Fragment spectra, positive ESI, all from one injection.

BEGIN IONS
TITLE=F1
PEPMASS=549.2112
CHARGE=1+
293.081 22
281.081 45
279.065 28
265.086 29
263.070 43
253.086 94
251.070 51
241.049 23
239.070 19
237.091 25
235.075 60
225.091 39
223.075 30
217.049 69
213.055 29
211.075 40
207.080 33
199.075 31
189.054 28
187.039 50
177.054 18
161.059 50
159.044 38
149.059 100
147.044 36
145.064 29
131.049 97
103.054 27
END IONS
Candidate ion formulas, none certain: C31H33O9+ (score 0.66, explains 100%). The first would be C31H32O9 as [M+H]+. Assuming C31H33O9+: main product ions: 293.081 C18H13O4+, 281.081 C17H13O4+, 279.065 C17H11O4+, 265.086 C17H13O3+, 263.070 C17H11O3+, 253.086 C16H13O3+, 251.070 C16H11O3+, 241.049 C14H9O4+, 239.070 C15H11O3+, 237.091 C16H13O2+, 235.075 C16H11O2+, 225.091 C15H13O2+, 223.075 C15H11O2+, 217.049 C12H9O4+, 213.055 C13H9O3+, 211.075 C14H11O2+, 207.080 C15H11O+, 199.075 C13H11O2+, 189.054 C11H9O3+, 187.039 C11H7O3+, 177.054 C10H9O3+, 161.059 C10H9O2+, 159.044 C10H7O2+, 149.059 C9H9O2+, 147.044 C9H7O2+, 145.064 C10H9O+, 131.049 C9H7O+, 103.054 C8H7+. RT 9.9 min.

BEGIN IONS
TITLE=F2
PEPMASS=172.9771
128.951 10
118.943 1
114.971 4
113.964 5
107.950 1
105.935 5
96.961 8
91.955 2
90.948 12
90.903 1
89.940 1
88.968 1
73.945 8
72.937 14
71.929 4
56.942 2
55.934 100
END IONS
Likely inorganic or metal-containing ion. RT 9.8 min.

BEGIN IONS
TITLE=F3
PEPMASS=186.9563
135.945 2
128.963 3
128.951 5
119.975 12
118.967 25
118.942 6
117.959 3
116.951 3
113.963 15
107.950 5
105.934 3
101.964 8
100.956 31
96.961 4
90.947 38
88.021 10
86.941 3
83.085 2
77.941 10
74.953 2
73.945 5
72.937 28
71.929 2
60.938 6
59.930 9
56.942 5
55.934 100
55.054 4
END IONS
Likely inorganic or metal-containing ion. RT 9.8 min.

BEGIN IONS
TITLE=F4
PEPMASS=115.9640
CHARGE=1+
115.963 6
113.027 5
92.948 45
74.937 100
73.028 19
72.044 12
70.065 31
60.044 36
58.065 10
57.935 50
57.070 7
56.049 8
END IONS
Likely nickel adduct ion: NiC2H4NO+. RT 9.8 min.

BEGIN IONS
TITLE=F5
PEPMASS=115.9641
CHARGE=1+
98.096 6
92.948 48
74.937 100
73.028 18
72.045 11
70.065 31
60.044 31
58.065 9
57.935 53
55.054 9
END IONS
Likely nickel adduct ion: NiC2H4NO+. RT 9.9 min.

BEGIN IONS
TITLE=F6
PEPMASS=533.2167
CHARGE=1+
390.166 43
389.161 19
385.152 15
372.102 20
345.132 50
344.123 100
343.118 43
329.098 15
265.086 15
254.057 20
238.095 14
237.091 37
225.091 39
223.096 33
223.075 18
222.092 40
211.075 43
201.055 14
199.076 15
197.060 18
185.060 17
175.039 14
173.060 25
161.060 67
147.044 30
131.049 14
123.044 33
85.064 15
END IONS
Best ion formula, uncertain: C31H33O8+. RT 9.7 min.
Peak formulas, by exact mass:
- m/z 390.166 C21H26O7+•
- m/z 345.132 C19H21O6+
- m/z 343.118 C19H19O6+
- m/z 254.057 C15H10O4+•
- m/z 237.091 C16H13O2+
- m/z 225.091 C15H13O2+
- m/z 223.096 C12H15O4+
- m/z 223.075 C15H11O2+
- m/z 211.075 C14H11O2+
- m/z 201.055 C12H9O3+
- m/z 199.076 C13H11O2+
- m/z 197.060 C13H9O2+
- m/z 185.060 C12H9O2+
- m/z 175.039 C10H7O3+
- m/z 173.060 C11H9O2+
- m/z 161.060 C10H9O2+
- m/z 147.044 C9H7O2+
- m/z 131.049 C9H7O+
- m/z 123.044 C7H7O2+
- m/z 85.064 C5H9O+

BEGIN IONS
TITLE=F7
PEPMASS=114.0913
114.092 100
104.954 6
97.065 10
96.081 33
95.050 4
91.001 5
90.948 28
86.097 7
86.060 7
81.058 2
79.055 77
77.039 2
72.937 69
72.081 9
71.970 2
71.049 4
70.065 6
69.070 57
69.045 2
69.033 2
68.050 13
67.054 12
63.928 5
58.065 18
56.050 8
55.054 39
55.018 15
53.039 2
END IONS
Ion C6H12NO+, likely [M+H]+ of C6H11NO; structure open. RT 9.7 min.
Candidates, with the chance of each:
- 12% Caprolactam, OC1=NCCCCC1 as [M+H]+
- 4% Aminocaproic acid, NCCCCCC(=O)O as [M+H-H2O]+
- 4% Leucine, CC(C)CC(N)C(=O)O as [M+H-H2O]+
- 3% 3-iminohexan-2-one, CCCC(=N)C(C)=O as [M+H]+
- 77% something else
Peak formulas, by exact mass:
- m/z 114.092 C6H12NO+ (precursor)
- m/z 97.065 C6H9O+ (loss of NH3)
- m/z 96.081 C6H10N+ (loss of H2O)
- m/z 86.097 C5H12N+ (loss of CO)
- m/z 86.060 C4H8NO+ (loss of C2H4)
- m/z 79.055 C6H7+ (loss of H2O + NH3)
- m/z 72.081 C4H10N+ (loss of C2H2O)
- m/z 71.049 C4H7O+ (loss of C2H5N)
- m/z 70.065 C4H8N+ (loss of C2H4O)
- m/z 69.070 C5H9+ (loss of CH3NO)
- m/z 68.050 C4H6N+ (loss of C2H6O)
- m/z 67.054 C5H7+ (loss of CH5NO)
- m/z 58.065 C3H8N+ (loss of C3H4O)
- m/z 56.050 C3H6N+ (loss of C3H6O)
- m/z 55.054 C4H7+ (loss of C2H5NO)
- m/z 55.018 C3H3O+ (loss of C3H9N)

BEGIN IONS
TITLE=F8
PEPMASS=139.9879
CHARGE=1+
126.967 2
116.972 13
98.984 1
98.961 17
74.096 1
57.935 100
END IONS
Likely inorganic or metal-containing ion. RT 9.8 min.

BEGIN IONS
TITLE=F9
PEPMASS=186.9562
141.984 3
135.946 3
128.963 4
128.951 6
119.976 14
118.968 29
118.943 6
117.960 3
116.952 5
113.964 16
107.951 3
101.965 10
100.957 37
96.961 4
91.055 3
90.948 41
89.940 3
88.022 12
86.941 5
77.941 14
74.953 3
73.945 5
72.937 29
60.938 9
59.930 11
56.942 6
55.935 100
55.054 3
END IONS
Likely inorganic or metal-containing ion. RT 9.9 min.

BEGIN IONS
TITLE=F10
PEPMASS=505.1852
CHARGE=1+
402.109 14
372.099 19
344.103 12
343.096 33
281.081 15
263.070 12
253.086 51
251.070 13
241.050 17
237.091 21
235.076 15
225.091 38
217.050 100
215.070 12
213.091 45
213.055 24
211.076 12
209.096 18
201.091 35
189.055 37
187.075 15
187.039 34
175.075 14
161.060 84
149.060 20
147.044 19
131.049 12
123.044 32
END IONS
Likely calcium adduct ion: CaC15H37N4O10S+. RT 9.9 min.

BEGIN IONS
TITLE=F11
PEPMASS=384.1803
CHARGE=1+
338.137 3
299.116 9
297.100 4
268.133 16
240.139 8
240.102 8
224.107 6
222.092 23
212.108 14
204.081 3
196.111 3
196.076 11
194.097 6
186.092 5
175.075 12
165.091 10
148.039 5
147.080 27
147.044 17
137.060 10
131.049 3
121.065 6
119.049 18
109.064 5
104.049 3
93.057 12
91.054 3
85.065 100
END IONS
Ion C22H26NO5+, likely [M+H]+ of C22H25NO5; structure open. RT 9.8 min.
Peak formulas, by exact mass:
- m/z 268.133 C17H18NO2+
- m/z 240.139 C16H18NO+
- m/z 240.102 C15H14NO2+
- m/z 224.107 C15H14NO+
- m/z 222.092 C15H12NO+
- m/z 196.076 C13H10NO+
- m/z 186.092 C12H12NO+
- m/z 175.075 C11H11O2+
- m/z 165.091 C10H13O2+
- m/z 148.039 C8H6NO2+
- m/z 147.080 C10H11O+
- m/z 147.044 C9H7O2+
- m/z 137.060 C8H9O2+
- m/z 121.065 C8H9O+
- m/z 119.049 C8H7O+
- m/z 109.064 C7H9O+
- m/z 93.057 C6H7N+•
- m/z 85.065 C5H9O+

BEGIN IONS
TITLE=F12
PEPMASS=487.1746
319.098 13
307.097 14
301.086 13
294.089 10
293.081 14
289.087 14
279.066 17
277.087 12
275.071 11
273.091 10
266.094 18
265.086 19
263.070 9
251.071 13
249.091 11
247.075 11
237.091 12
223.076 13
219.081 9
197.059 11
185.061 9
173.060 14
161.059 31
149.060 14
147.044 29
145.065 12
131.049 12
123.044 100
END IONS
Likely calcium adduct ion: CaC17H37NO10S+. RT 9.8 min.

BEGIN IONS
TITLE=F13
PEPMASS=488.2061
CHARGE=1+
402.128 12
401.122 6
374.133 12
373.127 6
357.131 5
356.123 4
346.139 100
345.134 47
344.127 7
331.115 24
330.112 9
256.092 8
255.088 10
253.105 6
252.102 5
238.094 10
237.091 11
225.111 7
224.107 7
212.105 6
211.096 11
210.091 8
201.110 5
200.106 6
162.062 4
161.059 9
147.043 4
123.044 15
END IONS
Best ion formula, uncertain: C29H30NO6+. RT 9.9 min.

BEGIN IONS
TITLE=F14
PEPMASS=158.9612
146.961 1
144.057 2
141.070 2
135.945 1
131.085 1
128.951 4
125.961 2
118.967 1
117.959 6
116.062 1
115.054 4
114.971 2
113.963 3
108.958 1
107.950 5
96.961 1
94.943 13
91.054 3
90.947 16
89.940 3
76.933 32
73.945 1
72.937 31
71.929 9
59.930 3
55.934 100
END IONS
Likely inorganic or metal-containing ion. RT 9.8 min.

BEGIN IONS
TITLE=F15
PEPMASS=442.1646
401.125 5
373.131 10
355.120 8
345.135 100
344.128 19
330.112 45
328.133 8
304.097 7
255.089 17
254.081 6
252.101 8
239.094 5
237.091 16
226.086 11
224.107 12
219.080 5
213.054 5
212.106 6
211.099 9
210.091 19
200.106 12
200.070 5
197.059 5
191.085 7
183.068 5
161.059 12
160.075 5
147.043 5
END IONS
Candidate ion formulas, none certain: C27H24NO5+ (score 0.87, explains 100%). Assuming C27H24NO5+: peaks explained: 344.128 C22H18NO3+, 330.112 C21H16NO3+, 328.133 C22H18NO2+, 304.097 C19H14NO3+, 254.081 C15H12NO3+, 252.101 C16H14NO2+, 237.091 C16H13O2+, 226.086 C14H12NO2+, 224.107 C15H14NO+, 219.080 C16H11O+, 213.054 C13H9O3+, 212.106 C14H14NO+, 210.091 C14H12NO+, 200.106 C13H14NO+, 200.070 C12H10NO2+, 197.059 C13H9O2+, 191.085 C15H11+, 161.059 C10H9O2+, 160.075 C10H10NO+, 147.043 C9H7O2+. RT 9.9 min.

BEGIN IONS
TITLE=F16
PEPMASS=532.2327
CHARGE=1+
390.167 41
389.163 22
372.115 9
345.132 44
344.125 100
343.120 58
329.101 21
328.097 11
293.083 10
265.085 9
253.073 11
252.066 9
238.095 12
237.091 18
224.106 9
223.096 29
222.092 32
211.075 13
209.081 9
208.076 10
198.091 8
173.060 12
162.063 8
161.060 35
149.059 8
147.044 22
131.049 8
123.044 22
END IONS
Small ions: 123.044 C7H7O2+. RT 9.8 min.

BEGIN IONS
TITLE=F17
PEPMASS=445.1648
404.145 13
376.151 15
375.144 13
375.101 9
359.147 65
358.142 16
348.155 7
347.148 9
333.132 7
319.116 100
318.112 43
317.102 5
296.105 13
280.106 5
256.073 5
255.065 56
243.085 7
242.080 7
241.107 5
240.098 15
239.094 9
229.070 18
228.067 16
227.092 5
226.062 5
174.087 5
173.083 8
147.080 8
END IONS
Best ion formula, uncertain: C27H25O6+. This scan alone may not settle the call. RT 9.9 min.

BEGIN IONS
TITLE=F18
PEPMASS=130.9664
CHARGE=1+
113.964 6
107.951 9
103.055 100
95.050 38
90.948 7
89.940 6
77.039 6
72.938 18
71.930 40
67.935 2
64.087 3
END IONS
Likely inorganic or metal-containing ion. This scan alone may not settle the call. RT 9.8 min.

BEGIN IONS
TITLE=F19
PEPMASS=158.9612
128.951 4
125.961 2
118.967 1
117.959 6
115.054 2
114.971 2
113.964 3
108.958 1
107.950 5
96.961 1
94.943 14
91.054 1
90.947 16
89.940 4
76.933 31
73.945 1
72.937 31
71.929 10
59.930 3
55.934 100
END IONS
Likely inorganic or metal-containing ion. RT 9.8 min.

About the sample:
Sample origin: Piper
MS platform: Orbitrap ID-X
Preparation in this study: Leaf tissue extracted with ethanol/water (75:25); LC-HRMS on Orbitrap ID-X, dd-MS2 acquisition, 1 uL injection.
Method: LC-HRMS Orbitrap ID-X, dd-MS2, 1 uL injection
Extract: ethanol/water 75:25
Material: leaf
Title: Piper Plants LC-HRMS Screening
Accession: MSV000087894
